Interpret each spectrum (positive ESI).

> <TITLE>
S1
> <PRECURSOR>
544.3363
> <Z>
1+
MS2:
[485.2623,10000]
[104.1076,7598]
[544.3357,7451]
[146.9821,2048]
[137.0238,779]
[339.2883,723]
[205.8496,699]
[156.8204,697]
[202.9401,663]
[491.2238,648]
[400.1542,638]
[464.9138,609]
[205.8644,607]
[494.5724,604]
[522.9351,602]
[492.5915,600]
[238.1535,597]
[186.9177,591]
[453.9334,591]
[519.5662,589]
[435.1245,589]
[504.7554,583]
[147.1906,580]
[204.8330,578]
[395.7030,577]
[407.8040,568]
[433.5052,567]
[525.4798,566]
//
Composition C26H52NNaO7P+; not identified further.

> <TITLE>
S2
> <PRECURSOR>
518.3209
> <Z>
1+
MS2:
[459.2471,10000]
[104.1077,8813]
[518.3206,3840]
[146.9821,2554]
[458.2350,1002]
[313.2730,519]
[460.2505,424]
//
Tentatively the lipid LPC 16:0 (C24H50NO7P, [M+Na]+).
Peak assignments: 104.1077 C5H14NO+; 146.9821 C2H5NaO4P+; 313.2730 C19H37O3+; 459.2471 C21H41NaO7P+ (loss of C3H9N); 518.3206 C24H50NNaO7P+ (precursor)

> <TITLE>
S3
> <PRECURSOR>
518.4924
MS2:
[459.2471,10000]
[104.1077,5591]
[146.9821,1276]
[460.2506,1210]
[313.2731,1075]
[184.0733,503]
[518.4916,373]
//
Tentative composition C34H64NO2+. This spectrum alone may not be enough to confirm it. Much of the strong signal is not assigned to this ion.

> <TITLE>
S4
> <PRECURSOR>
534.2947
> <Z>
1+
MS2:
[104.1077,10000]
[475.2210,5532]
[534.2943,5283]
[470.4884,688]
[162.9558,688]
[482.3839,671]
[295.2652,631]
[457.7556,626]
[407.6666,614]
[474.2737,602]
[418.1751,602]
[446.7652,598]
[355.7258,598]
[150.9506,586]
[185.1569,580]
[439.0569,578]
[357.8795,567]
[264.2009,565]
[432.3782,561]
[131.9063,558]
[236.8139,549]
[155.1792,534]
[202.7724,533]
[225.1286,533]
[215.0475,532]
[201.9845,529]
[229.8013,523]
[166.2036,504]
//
Likely the lipid LPC 16:0 (C24H50NO7P, [M+K]+).
Peak assignments: 104.1077 C5H14NO+; 155.1792 C11H23+; 162.9558 C2H5KO4P+; 418.1751 C17H34KNO6P+; 474.2737 C22H46KNO5P+ (loss of C2H4O2); 475.2210 C21H41KO7P+ (loss of C3H9N); 534.2943 C24H50KNO7P+ (precursor)

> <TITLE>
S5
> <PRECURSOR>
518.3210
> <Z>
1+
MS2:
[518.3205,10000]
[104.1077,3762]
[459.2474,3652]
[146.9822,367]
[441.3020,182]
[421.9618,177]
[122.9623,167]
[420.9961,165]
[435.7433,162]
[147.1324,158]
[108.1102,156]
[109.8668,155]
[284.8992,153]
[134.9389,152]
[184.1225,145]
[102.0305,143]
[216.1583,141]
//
Likely the lipid LPC 16:0 (C24H50NO7P, [M+Na]+).
Peak assignments: 104.1077 C5H14NO+; 146.9822 C2H5NaO4P+; 459.2474 C21H41NaO7P+ (loss of C3H9N); 518.3205 C24H50NNaO7P+ (precursor)

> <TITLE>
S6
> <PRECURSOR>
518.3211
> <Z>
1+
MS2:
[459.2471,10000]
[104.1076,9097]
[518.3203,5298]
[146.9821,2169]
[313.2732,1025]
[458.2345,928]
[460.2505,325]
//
Likely the lipid LPC 16:0 (C24H50NO7P, [M+Na]+).
Peak assignments: 104.1076 C5H14NO+; 146.9821 C2H5NaO4P+; 313.2732 C19H37O3+; 459.2471 C21H41NaO7P+ (loss of C3H9N); 518.3203 C24H50NNaO7P+ (precursor)

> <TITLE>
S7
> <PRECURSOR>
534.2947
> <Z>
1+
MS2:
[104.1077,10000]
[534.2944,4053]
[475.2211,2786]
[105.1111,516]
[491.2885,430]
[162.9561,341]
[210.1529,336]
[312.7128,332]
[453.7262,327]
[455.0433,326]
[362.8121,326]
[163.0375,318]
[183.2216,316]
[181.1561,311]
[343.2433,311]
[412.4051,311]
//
Likely the lipid LPC 16:0 (C24H50NO7P, [M+K]+).
Peak assignments: 104.1077 C5H14NO+; 475.2211 C21H41KO7P+ (loss of C3H9N); 491.2885 C23H49KO6P+ (loss of HNCO); 534.2944 C24H50KNO7P+ (precursor)

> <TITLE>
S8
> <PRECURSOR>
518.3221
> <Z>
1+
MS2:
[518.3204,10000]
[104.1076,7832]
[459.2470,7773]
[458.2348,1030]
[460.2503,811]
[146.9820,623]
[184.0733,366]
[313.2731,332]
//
Likely the lipid LPC 16:0 (C24H50NO7P, [M+Na]+).
Peak assignments: 104.1076 C5H14NO+; 146.9820 C2H5NaO4P+; 313.2731 C19H37O3+; 459.2470 C21H41NaO7P+ (loss of C3H9N); 518.3204 C24H50NNaO7P+ (precursor)

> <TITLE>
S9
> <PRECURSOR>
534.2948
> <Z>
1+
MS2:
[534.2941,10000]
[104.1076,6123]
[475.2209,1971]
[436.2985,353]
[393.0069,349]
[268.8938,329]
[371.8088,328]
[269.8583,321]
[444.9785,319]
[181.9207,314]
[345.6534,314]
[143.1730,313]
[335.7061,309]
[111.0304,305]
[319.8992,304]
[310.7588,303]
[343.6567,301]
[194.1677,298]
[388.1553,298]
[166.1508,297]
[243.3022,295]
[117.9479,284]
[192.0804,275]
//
Tentatively the lipid LPC 16:0 (C24H50NO7P, [M+K]+).
Peak assignments: 104.1076 C5H14NO+; 475.2209 C21H41KO7P+ (loss of C3H9N); 534.2941 C24H50KNO7P+ (precursor)

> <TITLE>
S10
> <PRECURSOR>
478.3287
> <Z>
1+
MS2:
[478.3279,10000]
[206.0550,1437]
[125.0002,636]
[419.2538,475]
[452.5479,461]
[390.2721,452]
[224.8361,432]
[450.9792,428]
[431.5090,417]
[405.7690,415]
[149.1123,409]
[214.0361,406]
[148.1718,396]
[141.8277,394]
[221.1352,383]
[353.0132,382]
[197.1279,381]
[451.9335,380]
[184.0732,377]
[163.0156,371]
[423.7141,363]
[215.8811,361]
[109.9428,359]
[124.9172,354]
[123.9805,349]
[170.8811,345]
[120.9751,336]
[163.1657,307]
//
Tentative composition C24H49NO6P+.

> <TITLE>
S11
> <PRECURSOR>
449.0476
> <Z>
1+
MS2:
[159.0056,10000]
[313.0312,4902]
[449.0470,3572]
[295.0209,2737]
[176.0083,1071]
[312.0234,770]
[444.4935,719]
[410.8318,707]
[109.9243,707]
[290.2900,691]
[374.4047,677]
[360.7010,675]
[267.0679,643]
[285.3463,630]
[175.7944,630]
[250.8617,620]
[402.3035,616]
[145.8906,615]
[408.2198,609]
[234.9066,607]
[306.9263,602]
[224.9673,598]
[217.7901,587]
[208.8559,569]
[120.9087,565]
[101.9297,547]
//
Candidate ion formulas, none certain: C21H14NaO10+, score 0.19. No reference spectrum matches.

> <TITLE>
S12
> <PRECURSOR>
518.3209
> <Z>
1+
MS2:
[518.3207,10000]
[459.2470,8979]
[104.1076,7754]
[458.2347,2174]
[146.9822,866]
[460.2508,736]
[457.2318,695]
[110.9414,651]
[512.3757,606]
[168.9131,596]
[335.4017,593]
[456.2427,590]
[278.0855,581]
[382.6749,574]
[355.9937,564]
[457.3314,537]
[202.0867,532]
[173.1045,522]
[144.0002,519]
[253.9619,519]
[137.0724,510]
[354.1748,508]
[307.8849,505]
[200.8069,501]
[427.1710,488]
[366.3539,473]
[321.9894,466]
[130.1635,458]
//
Likely the lipid LPC 16:0 (C24H50NO7P, [M+Na]+).
Peak assignments: 104.1076 C5H14NO+; 146.9822 C2H5NaO4P+; 202.0867 C12H12NO2+; 459.2470 C21H41NaO7P+ (loss of C3H9N); 518.3207 C24H50NNaO7P+ (precursor)

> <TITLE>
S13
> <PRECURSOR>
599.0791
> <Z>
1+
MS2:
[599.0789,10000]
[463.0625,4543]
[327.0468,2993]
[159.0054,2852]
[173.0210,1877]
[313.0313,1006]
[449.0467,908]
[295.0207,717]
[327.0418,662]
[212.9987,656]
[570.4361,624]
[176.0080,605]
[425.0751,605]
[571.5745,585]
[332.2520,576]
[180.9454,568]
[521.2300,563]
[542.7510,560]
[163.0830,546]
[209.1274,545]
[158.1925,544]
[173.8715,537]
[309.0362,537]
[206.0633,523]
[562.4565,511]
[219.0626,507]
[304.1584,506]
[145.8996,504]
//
Formula: undetermined. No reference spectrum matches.

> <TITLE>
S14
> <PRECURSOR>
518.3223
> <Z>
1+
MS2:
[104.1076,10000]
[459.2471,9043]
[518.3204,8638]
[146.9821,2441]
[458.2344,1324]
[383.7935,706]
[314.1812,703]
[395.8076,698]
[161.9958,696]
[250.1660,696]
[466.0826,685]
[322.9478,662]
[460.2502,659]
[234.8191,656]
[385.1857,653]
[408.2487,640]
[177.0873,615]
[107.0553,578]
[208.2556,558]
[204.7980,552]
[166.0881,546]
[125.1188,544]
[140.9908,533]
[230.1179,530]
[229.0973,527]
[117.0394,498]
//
Tentatively the lipid LPC 16:0 (C24H50NO7P, [M+Na]+).
Peak assignments: 104.1076 C5H14NO+; 146.9821 C2H5NaO4P+; 161.9958 C4H5NO4P+; 229.0973 C9H19NaO3P+; 230.1179 C14H16NO2+; 408.2487 C17H40NNaO6P+; 459.2471 C21H41NaO7P+ (loss of C3H9N); 518.3204 C24H50NNaO7P+ (precursor)

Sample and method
Organism or sample type: Bathymodiolus puteoserpentis
Preparation in this study: Cryosections of mussel gill tissue, DHB matrix, AP-MALDI imaging in positive mode with MS/MS at different collision energies on a high-resolution Orbitrap instrument.
Run details: method: AP-MALDI imaging, DHB matrix, positive mode
Title: MetaboLights MTBLS805 - GNPS Spatial metabolomics of in situ, host-microbe interactions (On-tissue MALDI imaging MS/MS assay)
MassIVE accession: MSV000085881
